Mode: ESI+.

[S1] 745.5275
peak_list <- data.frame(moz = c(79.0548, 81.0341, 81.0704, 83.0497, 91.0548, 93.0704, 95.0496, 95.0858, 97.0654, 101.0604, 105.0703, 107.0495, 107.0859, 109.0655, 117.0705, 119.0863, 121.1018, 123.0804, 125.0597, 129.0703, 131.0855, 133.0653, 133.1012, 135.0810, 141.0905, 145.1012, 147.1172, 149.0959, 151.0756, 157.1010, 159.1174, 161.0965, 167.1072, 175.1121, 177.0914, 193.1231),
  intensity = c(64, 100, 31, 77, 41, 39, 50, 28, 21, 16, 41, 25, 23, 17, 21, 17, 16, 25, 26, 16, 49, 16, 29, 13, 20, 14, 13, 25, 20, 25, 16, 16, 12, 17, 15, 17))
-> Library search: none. No formula scored well. Fragments with one fitting formula: 159.1174 C12H15+, 157.1010 C12H13+, 147.1172 C11H15+, 145.1012 C11H13+, 135.0810 C9H11O+, 131.0855 C10H11+, 129.0703 C10H9+, 121.1018 C9H13+, 119.0863 C9H11+, 117.0705 C9H9+, 109.0655 C7H9O+, 107.0859 C8H11+, 107.0495 C7H7O+, 105.0703 C8H9+, 101.0604 C5H9O2+, 97.0654 C6H9O+, 95.0858 C7H11+, 95.0496 C6H7O+, 93.0704 C7H9+, 91.0548 C7H7+, 83.0497 C5H7O+, 81.0704 C6H9+, 81.0341 C5H5O+, 79.0548 C6H7+. Observed at 239 s.

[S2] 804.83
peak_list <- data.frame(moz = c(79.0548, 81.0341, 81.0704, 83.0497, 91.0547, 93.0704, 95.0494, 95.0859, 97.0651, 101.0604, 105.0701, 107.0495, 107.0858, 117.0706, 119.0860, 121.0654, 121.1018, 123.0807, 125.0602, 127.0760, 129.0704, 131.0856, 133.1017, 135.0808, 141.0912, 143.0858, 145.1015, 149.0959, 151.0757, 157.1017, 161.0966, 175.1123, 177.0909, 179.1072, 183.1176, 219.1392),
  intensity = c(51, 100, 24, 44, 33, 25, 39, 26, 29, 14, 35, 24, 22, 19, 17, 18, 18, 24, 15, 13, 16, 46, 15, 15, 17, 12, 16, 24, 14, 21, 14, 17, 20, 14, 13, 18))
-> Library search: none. No formula scored well. Fragments with one fitting formula: 157.1017 C12H13+, 145.1015 C11H13+, 143.0858 C11H11+, 141.0912 C8H13O2+, 135.0808 C9H11O+, 131.0856 C10H11+, 129.0704 C10H9+, 127.0760 C7H11O2+, 125.0602 C7H9O2+, 123.0807 C8H11O+, 121.1018 C9H13+, 121.0654 C8H9O+, 119.0860 C9H11+, 117.0706 C9H9+, 107.0858 C8H11+, 107.0495 C7H7O+, 105.0701 C8H9+, 101.0604 C5H9O2+, 97.0651 C6H9O+, 95.0859 C7H11+, 95.0494 C6H7O+, 93.0704 C7H9+, 91.0547 C7H7+, 83.0497 C5H7O+, 81.0704 C6H9+, 81.0341 C5H5O+, 79.0548 C6H7+. Observed at 241 s.

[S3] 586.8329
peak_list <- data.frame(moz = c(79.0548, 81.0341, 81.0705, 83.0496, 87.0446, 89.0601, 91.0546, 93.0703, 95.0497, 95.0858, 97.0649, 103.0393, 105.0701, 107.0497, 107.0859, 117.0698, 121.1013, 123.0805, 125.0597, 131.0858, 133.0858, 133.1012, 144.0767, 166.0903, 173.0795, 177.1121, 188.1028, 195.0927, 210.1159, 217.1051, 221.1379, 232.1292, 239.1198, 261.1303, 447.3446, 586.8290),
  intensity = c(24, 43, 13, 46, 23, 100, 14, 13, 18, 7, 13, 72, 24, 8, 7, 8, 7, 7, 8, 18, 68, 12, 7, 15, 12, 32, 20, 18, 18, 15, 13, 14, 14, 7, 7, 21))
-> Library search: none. No formula scored well. Fragments with one fitting formula: 144.0767 C5H10N3O2+, 131.0858 C10H11+, 121.1013 C9H13+, 117.0698 C9H9+, 107.0859 C8H11+, 107.0497 C7H7O+, 105.0701 C8H9+, 103.0393 C4H7O3+, 97.0649 C6H9O+, 95.0858 C7H11+, 95.0497 C6H7O+, 93.0703 C7H9+, 91.0546 C7H7+, 89.0601 C4H9O2+, 87.0446 C4H7O2+, 83.0496 C5H7O+, 81.0705 C6H9+, 81.0341 C5H5O+, 79.0548 C6H7+. Observed at 243 s.

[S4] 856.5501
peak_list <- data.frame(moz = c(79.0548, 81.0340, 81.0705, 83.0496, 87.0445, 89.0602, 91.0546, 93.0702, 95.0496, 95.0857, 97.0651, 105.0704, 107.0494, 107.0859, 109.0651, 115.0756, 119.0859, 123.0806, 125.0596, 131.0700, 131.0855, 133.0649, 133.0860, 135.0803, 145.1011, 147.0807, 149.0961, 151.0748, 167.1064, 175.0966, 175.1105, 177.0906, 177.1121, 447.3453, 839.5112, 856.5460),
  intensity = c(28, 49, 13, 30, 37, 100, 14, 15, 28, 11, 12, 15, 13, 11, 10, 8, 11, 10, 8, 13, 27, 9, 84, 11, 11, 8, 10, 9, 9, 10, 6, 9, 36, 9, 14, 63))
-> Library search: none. No formula scored well. Fragments with one fitting formula: 145.1011 C11H13+, 131.0855 C10H11+, 123.0806 C8H11O+, 119.0859 C9H11+, 115.0756 C6H11O2+, 109.0651 C7H9O+, 107.0859 C8H11+, 107.0494 C7H7O+, 105.0704 C8H9+, 97.0651 C6H9O+, 95.0857 C7H11+, 95.0496 C6H7O+, 93.0702 C7H9+, 91.0546 C7H7+, 89.0602 C4H9O2+, 87.0445 C4H7O2+, 83.0496 C5H7O+, 81.0705 C6H9+, 81.0340 C5H5O+, 79.0548 C6H7+. Observed at 244 s.

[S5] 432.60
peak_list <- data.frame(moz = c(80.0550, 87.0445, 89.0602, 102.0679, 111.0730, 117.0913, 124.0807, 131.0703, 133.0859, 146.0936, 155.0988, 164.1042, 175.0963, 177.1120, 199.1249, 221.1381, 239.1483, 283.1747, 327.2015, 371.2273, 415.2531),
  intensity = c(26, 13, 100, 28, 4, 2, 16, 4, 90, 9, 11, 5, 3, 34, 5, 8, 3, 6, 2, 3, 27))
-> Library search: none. No formula scored well. Fragments with one fitting formula: 89.0602 C4H9O2+, 87.0445 C4H7O2+. Observed at 245 s.

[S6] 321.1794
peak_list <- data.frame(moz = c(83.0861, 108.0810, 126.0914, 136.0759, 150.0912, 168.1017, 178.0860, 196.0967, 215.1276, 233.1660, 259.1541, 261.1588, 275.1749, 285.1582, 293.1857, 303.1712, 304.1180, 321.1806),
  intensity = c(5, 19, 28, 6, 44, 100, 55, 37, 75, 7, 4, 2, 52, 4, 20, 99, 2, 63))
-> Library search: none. No formula scored well. Fragments with one fitting formula: 136.0759 C8H10NO+, 108.0810 C7H10N+. Observed at 247 s.

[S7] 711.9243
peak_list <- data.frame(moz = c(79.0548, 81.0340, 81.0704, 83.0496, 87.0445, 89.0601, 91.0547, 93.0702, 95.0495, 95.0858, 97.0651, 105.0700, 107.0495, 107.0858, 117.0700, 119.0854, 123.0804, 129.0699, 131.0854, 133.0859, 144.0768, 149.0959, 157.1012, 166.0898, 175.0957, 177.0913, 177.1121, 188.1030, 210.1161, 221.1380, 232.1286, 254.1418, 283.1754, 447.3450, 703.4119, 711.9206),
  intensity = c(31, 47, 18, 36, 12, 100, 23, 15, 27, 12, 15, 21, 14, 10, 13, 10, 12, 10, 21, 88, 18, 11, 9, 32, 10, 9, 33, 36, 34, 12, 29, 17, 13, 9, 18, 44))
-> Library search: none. No formula scored well. Fragments with one fitting formula: 157.1012 C12H13+, 144.0768 C5H10N3O2+, 131.0854 C10H11+, 129.0699 C10H9+, 119.0854 C9H11+, 117.0700 C9H9+, 107.0858 C8H11+, 107.0495 C7H7O+, 105.0700 C8H9+, 97.0651 C6H9O+, 95.0858 C7H11+, 95.0495 C6H7O+, 93.0702 C7H9+, 91.0547 C7H7+, 89.0601 C4H9O2+, 87.0445 C4H7O2+, 83.0496 C5H7O+, 81.0704 C6H9+, 81.0340 C5H5O+, 79.0548 C6H7+. Observed at 250 s.

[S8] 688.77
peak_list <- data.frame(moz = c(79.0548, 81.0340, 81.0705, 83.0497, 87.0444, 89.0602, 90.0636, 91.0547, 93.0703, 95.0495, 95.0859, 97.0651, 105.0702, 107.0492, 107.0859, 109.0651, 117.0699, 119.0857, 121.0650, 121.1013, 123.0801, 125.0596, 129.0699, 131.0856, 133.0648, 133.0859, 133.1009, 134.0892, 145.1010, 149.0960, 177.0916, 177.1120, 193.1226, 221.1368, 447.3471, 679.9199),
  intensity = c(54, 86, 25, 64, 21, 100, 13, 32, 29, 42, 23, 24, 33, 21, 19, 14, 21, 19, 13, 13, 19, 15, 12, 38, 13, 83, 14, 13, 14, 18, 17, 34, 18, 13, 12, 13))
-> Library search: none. No formula scored well. Fragments with one fitting formula: 145.1010 C11H13+, 131.0856 C10H11+, 129.0699 C10H9+, 121.1013 C9H13+, 121.0650 C8H9O+, 119.0857 C9H11+, 117.0699 C9H9+, 109.0651 C7H9O+, 107.0859 C8H11+, 105.0702 C8H9+, 97.0651 C6H9O+, 95.0859 C7H11+, 95.0495 C6H7O+, 93.0703 C7H9+, 91.0547 C7H7+, 89.0602 C4H9O2+, 87.0444 C4H7O2+, 83.0497 C5H7O+, 81.0705 C6H9+, 81.0340 C5H5O+, 79.0548 C6H7+. Observed at 251 s.

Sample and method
Sample origin: Homo sapiens
Acquired on: Q Exactive
Method: Q Exactive
Material: feces
Data set: AMG SeedGrant
